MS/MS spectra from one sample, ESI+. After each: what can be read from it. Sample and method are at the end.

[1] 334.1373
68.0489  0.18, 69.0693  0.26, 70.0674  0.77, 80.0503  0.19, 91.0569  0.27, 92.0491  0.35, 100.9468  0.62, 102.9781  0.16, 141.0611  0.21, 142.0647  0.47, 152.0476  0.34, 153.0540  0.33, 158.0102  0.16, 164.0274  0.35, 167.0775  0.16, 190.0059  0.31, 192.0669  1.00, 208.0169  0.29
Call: Fragments with one fitting formula: 142.0647 C10H8N+, 80.0503 C5H6N+, 69.0693 C5H9+. Retention time: 0.7 min.

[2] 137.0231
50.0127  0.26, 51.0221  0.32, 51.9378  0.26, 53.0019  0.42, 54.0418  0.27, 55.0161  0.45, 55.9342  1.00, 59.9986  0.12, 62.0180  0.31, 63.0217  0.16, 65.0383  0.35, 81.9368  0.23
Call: The ion is C7H5O3+. A better scan would help confirm this. Much of the strong signal is not assigned to this ion. Retention time: 0.8 min.

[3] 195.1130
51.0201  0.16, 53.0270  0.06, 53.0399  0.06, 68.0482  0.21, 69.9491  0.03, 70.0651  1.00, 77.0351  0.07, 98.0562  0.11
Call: Likely O=C1C2CCCN2C(=O)C2CCCN12 or a close isomer (C10H14N2O2, [M+H]+). Retention time: 0.9 min.
Candidates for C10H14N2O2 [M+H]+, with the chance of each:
O=C1C2CCCN2C(=O)C2CCCN12 0.72
C=CCC1NC(=O)C2CCCN2C1=O 0.05
something else 0.23
Peak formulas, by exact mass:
70.0651 = C4H8N+
68.0482 = C4H6N+
53.0399 = C4H5+

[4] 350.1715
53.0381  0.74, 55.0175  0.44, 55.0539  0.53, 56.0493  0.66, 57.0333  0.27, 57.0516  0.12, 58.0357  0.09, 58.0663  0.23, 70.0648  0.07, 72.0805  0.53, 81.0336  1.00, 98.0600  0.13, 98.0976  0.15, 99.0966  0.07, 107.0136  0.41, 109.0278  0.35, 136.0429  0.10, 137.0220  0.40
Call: Ion formula probably C17H24N3O5+. This ion alone may not settle the call. Retention time: 0.9 min.
Peak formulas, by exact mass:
137.0220 = C7H5O3+
109.0278 = C6H5O2+
98.0976 = C6H12N+
98.0600 = C5H8NO+
81.0336 = C5H5O+
72.0805 = C4H10N+
70.0648 = C4H8N+
58.0663 = C3H8N+
57.0333 = C3H5O+
56.0493 = C3H6N+
55.0539 = C4H7+
55.0175 = C3H3O+
53.0381 = C4H5+

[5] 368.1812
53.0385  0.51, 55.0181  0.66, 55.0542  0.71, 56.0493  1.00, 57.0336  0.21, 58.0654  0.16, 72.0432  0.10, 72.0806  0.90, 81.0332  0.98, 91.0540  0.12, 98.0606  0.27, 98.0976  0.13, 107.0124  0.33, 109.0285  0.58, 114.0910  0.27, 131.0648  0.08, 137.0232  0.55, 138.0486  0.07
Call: Likely formula C17H25N3O6 ([M+H]+, ion C17H26N3O6+). Retention time: 0.9 min.
Peak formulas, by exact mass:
137.0232 = C7H5O3+
114.0910 = C6H12NO+
109.0285 = C6H5O2+
98.0976 = C6H12N+
98.0606 = C5H8NO+
91.0540 = C7H7+
81.0332 = C5H5O+
72.0806 = C4H10N+
72.0432 = C3H6NO+
58.0654 = C3H8N+
57.0336 = C3H5O+
56.0493 = C3H6N+
55.0542 = C4H7+
55.0181 = C3H3O+
53.0385 = C4H5+

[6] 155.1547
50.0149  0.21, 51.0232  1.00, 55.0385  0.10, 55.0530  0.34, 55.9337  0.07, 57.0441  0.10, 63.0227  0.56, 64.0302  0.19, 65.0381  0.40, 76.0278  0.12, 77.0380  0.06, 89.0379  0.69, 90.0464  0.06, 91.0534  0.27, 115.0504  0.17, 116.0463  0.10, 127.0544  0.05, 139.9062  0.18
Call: Ion formula probably C9H19N2+. Retention time: 0.9 min.
Peak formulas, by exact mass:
77.0380 = C6H5+ (C3H14N2 lost)
65.0381 = C5H5+ (C4H14N2 lost)
63.0227 = C5H3+ (C4H16N2 lost)
57.0441 = C2H5N2+ (C7H14 lost)
55.0530 = C4H7+
51.0232 = C4H3+

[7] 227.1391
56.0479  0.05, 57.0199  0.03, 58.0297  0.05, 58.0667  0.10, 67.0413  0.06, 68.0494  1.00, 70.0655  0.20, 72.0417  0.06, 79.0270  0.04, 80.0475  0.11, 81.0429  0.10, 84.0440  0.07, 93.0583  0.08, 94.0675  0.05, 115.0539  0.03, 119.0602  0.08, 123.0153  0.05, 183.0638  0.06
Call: [M+H]+ of C11H18N2O3; a weak lead is cyclo(L-Leu-L-4-Hyp), CC(C)CC1NC(=O)C2CC(O)CN2C1=O or something close to it. Retention time: 0.9 min.
Candidates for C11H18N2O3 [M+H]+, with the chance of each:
cyclo(L-Leu-L-4-Hyp), CC(C)CC1NC(=O)C2CC(O)CN2C1=O 0.21
CC(C)CC1NC(=O)C2C(O)CCN2C1=O 0.06
CCC(C)C1NC(=O)C2CC(O)CN2C1=O 0.04
CCC(C)C1NC(=O)C2C(O)CCN2C1=O 0.04
something else 0.65
Peak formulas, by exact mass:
119.0602 = C7H7N2+
84.0440 = C4H6NO+
81.0429 = C4H5N2+
70.0655 = C4H8N+
68.0494 = C4H6N+
58.0297 = C2H4NO+
56.0479 = C3H6N+

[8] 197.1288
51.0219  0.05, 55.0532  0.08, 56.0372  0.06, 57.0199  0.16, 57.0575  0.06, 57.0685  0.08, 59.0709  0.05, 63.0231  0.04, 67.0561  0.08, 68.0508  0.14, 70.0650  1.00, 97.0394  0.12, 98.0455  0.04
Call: Likely formula C10H16N2O2 ([M+H]+, ion C10H17N2O2+). Retention time: 1.0 min.
Peak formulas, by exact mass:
97.0394 = C4H5N2O+
70.0650 = C4H8N+
68.0508 = C4H6N+
63.0231 = C5H3+
57.0685 = C4H9+
55.0532 = C4H7+
51.0219 = C4H3+

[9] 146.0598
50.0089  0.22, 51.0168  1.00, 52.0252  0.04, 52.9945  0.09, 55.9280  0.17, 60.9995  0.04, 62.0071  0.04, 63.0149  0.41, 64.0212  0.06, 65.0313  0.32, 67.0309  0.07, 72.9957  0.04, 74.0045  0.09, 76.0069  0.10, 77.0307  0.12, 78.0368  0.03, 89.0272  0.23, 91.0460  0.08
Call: The ion is C9H8NO+. Much of the strong signal is not assigned to this ion. Retention time: 1.0 min.

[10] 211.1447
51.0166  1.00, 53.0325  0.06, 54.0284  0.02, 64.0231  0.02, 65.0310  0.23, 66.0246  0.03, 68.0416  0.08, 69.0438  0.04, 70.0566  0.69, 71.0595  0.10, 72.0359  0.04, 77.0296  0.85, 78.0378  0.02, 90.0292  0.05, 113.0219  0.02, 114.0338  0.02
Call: Ion formula probably C11H19N2O2+. A better scan would help confirm this. Much of the strong signal is not assigned to this ion. Retention time: 1.1 min.

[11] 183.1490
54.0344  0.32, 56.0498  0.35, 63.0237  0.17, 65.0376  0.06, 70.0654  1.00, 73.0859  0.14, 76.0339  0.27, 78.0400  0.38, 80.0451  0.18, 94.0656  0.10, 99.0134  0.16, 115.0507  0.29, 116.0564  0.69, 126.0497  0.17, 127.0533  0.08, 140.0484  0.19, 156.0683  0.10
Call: Ion formula probably C10H19N2O+. A better scan would help confirm this. Much of the strong signal is not assigned to this ion. Retention time: 1.2 min.

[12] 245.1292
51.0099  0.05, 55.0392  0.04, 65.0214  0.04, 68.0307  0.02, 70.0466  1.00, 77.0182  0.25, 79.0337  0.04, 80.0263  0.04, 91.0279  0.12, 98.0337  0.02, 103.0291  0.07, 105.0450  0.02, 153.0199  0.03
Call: Ion formula probably C14H17N2O2+. A better scan would help confirm this. Much of the strong signal is not assigned to this ion. Retention time: 1.3 min.

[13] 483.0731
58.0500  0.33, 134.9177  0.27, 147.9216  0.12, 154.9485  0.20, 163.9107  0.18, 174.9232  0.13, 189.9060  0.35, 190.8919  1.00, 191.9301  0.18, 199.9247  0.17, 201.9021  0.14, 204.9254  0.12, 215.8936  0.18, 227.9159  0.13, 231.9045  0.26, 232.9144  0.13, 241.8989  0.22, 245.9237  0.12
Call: Likely inorganic or metal-containing ion. A better scan would help confirm this. Retention time: 1.3 min.

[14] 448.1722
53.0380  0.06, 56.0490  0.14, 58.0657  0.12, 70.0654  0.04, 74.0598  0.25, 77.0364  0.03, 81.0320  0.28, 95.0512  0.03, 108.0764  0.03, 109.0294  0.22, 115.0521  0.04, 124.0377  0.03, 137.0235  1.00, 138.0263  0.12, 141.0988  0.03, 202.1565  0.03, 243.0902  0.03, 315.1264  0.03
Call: Fragments with one fitting formula: 74.0598 C3H8NO+, 58.0657 C3H8N+, 56.0490 C3H6N+. Retention time: 1.3 min.

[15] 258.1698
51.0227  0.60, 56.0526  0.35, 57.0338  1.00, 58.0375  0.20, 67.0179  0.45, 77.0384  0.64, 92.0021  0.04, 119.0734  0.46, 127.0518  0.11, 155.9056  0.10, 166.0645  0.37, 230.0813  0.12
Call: Fragments with one fitting formula: 57.0338 C3H5O+. Formula candidates: C13H24NO4+, score 0.40. Retention time: 1.3 min.

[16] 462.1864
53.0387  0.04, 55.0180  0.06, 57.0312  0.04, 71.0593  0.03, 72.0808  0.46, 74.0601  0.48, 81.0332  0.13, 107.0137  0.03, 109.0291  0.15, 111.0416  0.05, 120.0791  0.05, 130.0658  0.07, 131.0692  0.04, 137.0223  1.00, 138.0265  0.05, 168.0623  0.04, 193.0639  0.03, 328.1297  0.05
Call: Likely formula C22H27N3O8 ([M+H]+, ion C22H28N3O8+). Retention time: 1.3 min.
Candidates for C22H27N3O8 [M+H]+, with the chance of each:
CC(O)C(NC(=O)c1cccc(O)c1O)C(=O)NCCCCNC(=O)c1cccc(O)c1O (in silico) 0.12
CC(OC(=O)c1cccc(O)c1O)C(N)C(=O)NCCCCNC(=O)c1cccc(O)c1O (in silico) 0.05
something else 0.83
Peak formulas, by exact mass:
328.1297 = C17H18N3O4+
137.0223 = C7H5O3+
131.0692 = C6H11O3+
130.0658 = C9H8N+
120.0791 = C8H10N+
109.0291 = C6H5O2+
81.0332 = C5H5O+
74.0601 = C3H8NO+
72.0808 = C4H10N+
55.0180 = C3H3O+

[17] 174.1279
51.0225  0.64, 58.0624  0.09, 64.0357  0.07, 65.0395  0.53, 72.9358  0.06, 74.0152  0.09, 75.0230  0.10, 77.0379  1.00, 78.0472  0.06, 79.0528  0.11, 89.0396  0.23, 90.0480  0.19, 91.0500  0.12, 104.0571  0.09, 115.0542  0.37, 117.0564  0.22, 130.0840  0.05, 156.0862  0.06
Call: Tentatively 2,2,4-Trimethyl-1,2-dihydroquinoline, CC1=CC(C)(C)Nc2ccccc21 (C12H15N, [M+H]+). Retention time: 1.3 min.
Candidates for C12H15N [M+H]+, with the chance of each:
2,2,4-Trimethyl-1,2-dihydroquinoline, CC1=CC(C)(C)Nc2ccccc21 0.54
something else 0.46
Peak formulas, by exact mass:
115.0542 = C9H7+ (C3H9N lost)
89.0396 = C7H5+ (C5H11N lost)
79.0528 = C6H7+ (C6H9N lost)
77.0379 = C6H5+ (C6H11N lost)
65.0395 = C5H5+
51.0225 = C4H3+

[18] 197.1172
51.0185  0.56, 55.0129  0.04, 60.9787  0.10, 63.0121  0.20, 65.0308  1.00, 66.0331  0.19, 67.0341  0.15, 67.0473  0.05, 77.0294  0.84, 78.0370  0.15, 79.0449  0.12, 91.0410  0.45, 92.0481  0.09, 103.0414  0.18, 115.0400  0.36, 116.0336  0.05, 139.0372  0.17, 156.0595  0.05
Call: Ion formula probably C11H17O3+. A better scan would help confirm this. Much of the strong signal is not assigned to this ion. Retention time: 1.4 min.

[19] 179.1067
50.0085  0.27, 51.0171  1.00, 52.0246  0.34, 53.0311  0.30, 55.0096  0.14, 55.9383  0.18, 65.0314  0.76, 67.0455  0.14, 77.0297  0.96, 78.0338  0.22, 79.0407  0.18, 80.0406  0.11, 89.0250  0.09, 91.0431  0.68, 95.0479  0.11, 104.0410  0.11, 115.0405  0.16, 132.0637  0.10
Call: The ion is C11H15O2+. A better scan would help confirm this. Much of the strong signal is not assigned to this ion. Retention time: 1.4 min.

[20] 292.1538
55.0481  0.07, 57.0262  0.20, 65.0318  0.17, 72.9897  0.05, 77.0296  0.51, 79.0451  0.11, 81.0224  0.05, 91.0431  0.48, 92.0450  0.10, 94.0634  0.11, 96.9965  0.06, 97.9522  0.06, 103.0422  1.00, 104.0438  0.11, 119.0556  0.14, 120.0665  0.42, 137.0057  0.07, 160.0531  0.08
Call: Ion formula probably C16H22NO4+. A better scan would help confirm this. Retention time: 1.4 min.

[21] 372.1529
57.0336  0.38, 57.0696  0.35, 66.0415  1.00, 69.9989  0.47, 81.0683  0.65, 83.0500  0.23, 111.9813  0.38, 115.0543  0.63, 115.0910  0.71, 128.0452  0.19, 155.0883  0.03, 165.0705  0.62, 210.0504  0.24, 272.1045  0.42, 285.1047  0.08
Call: Fragments with one fitting formula: 115.0543 C9H7+, 57.0696 C4H9+, 57.0336 C3H5O+. Retention time: 1.4 min.

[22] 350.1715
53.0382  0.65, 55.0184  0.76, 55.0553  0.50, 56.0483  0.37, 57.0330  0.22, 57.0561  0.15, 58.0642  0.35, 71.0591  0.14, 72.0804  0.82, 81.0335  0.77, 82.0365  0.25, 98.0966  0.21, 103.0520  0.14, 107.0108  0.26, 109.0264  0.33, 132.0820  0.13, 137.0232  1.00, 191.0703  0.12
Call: Fragments with one fitting formula: 98.0966 C6H12N+, 72.0804 C4H10N+, 71.0591 C3H7N2+, 58.0642 C3H8N+, 57.0330 C3H5O+, 56.0483 C3H6N+, 55.0553 C4H7+, 55.0184 C3H3O+. Retention time: 1.4 min.

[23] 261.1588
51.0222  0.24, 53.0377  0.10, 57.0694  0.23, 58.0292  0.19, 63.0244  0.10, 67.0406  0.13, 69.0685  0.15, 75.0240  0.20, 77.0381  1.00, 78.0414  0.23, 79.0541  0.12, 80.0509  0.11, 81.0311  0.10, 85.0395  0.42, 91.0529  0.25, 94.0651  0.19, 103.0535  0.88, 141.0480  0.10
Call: Likely formula C15H20N2O2 ([M+H]+, ion C15H21N2O2+). A better scan would help confirm this. Retention time: 1.5 min.
Peak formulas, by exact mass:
103.0535 = C8H7+
94.0651 = C6H8N+
91.0529 = C7H7+
85.0395 = C3H5N2O+
79.0541 = C6H7+
77.0381 = C6H5+
69.0685 = C5H9+
58.0292 = C2H4NO+
57.0694 = C4H9+
53.0377 = C4H5+
51.0222 = C4H3+

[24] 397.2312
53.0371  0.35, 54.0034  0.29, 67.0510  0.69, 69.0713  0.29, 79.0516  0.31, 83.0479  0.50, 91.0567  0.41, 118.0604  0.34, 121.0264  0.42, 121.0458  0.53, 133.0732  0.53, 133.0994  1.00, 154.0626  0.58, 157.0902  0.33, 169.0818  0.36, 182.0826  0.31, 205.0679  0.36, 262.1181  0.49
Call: Fragments with one fitting formula: 69.0713 C5H9+. Retention time: 1.5 min.

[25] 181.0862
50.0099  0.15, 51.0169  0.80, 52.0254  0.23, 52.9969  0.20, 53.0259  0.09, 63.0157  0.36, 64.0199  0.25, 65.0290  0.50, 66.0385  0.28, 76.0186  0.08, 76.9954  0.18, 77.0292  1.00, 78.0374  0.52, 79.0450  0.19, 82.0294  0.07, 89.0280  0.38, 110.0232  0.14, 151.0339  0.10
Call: Ion formula probably C10H13O3+. Much of the strong signal is not assigned to this ion. Retention time: 1.6 min.

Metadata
Organism: Antarctic bacteria
Acquired on: Agilent QTOF
Study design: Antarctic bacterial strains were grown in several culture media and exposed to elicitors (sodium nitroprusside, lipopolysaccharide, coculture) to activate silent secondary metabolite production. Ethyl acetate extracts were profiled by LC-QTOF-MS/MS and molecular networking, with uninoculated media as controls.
Medium: CGA
Study: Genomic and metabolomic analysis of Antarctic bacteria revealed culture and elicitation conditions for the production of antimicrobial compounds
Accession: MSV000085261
